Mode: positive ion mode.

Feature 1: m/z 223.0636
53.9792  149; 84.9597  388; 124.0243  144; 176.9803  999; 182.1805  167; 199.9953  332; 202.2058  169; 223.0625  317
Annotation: Likely inorganic or metal-containing ion. This scan alone may not settle the call. It comes off at 281 s.

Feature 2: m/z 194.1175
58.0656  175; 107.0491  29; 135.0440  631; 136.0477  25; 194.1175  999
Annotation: Tentatively (4-carboxyphenyl)methyl-trimethylazanium, C[N+](C)(C)Cc1ccc(C(=O)O)cc1 (C11H16NO2, [M]+). It comes off at 275 s.
Fragment ions: 194.1175 = C11H16NO2+ (precursor) | 135.0440 = C8H7O2+ loss of C3H9N | 107.0491 = C7H7O+ loss of C4H9NO | 58.0656 = C3H8N+
Structure candidates for C11H16NO2 [M]+, most likely first: (4-carboxyphenyl)methyl-trimethylazanium, C[N+](C)(C)Cc1ccc(C(=O)O)cc1: 0.58 | (3-carboxyphenyl)methyl-trimethylazanium, C[N+](C)(C)Cc1cccc(C(=O)O)c1: 0.06 | not listed: 0.36

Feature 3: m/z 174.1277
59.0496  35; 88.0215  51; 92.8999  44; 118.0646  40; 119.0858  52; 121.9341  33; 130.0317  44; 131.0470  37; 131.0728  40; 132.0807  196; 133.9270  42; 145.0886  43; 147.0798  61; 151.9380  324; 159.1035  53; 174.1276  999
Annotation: Best ion formula, uncertain: C12H16N+. It comes off at 288 s.

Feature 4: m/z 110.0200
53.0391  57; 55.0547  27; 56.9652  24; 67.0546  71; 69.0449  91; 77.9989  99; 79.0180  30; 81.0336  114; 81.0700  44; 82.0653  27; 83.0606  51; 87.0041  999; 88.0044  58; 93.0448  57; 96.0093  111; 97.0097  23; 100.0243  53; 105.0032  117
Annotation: Probably not a sample metabolite as such: magnesium adduct ion, MgC2H4N3O+. It comes off at 280 s.

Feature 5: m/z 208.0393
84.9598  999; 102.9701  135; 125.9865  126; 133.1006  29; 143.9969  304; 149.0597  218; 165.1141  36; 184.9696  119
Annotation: Likely inorganic or metal-containing ion. It comes off at 278 s.

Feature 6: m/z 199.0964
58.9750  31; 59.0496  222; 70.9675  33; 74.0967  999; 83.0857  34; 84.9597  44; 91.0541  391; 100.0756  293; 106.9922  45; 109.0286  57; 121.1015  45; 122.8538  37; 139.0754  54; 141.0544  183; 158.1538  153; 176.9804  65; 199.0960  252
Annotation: C10H15O4+; most likely C10H14O4 as [M+H]+. No structure assigned. Some main peaks are unassigned, so the spectrum may be mixed. It comes off at 287 s.

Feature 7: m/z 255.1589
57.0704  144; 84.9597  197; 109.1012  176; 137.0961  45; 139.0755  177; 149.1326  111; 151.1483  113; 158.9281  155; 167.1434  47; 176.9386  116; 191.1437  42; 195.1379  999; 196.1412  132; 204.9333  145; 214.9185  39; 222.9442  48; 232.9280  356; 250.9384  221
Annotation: C14H23O4+; most likely C14H22O4 as [M+H]+. No structure assigned. It comes off at 285 s.
Fragment ions: 195.1379 = C12H19O2+ loss of C2H4O2 | 191.1437 = C13H19O+ loss of CH2O2 + H2O | 167.1434 = C11H19O+ loss of C3H4O3 | 151.1483 = C11H19+ | 149.1326 = C11H17+ | 139.0755 = C8H11O2+ | 137.0961 = C9H13O+ | 109.1012 = C8H13+ | 57.0704 = C4H9+

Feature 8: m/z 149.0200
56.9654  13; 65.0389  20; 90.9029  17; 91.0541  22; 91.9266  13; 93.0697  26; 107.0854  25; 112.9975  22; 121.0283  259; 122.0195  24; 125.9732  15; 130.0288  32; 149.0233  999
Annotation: Small ions: 65.0389 C5H5+. It comes off at 295 s.

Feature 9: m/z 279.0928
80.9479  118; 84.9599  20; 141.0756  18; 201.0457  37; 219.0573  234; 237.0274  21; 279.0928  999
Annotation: Best ion formula, uncertain: C18H16OP+. It comes off at 285 s.

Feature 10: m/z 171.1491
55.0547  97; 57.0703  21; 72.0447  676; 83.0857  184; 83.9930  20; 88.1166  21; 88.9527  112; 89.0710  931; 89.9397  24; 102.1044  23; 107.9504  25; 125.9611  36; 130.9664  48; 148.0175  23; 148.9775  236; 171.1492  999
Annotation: C9H19N2O+; most likely C9H18N2O as [M+H]+. No structure assigned. It comes off at 276 s.
Fragment ions: 171.1492 = C9H19N2O+ (precursor) | 89.0710 = C3H9N2O+ loss of C6H10 | 83.0857 = C6H11+ loss of C3H8N2O | 72.0447 = C3H6NO+ loss of C6H13N | 55.0547 = C4H7+
Structure candidates for C9H18N2O [M+H]+, most likely first: 3-Cyclohexyl-1,1-dimethylurea, CN(C)C(=O)NC1CCCCC1: 0.14 | not listed: 0.86

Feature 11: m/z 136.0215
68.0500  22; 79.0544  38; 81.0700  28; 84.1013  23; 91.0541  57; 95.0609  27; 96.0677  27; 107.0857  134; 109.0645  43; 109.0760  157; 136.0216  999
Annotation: Unassigned. It comes off at 287 s.

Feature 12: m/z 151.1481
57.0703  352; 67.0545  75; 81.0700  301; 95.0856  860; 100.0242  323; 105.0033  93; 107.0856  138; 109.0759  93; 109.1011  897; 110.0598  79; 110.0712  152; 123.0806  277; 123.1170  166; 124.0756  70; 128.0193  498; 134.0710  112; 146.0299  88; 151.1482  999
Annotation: Ion formula C11H19+; adduct and structure open. This scan alone may not settle the call. It comes off at 286 s.
Fragment ions: 151.1482 = C11H19+ (precursor) | 123.1170 = C9H15+ loss of C2H4 | 109.1011 = C8H13+ loss of C3H6 | 107.0856 = C8H11+ loss of C3H8 | 95.0856 = C7H11+ loss of C4H8 | 81.0700 = C6H9+ loss of C5H10 | 67.0545 = C5H7+ loss of C6H12 | 57.0703 = C4H9+ loss of C7H10

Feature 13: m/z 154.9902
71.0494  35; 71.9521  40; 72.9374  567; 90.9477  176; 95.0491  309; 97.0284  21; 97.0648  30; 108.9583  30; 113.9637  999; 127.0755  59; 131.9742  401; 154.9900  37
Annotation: Likely inorganic or metal-containing ion. It comes off at 283 s.

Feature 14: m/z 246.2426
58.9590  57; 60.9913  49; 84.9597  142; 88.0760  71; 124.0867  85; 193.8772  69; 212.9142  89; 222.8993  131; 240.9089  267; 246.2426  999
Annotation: Best ion formula, uncertain: C14H32NO2+. It comes off at 297 s.

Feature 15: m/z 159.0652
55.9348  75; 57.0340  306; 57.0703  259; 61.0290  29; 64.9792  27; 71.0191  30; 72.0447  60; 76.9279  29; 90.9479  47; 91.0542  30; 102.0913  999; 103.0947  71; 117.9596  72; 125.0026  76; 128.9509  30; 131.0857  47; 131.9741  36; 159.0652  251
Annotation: Ion formula C7H11O4+; adduct and structure open. This scan alone may not settle the call. It comes off at 274 s.

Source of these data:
MS platform: Q Exactive
Sample metadata: run type: blank
Title: SEED - Saliva Dataset
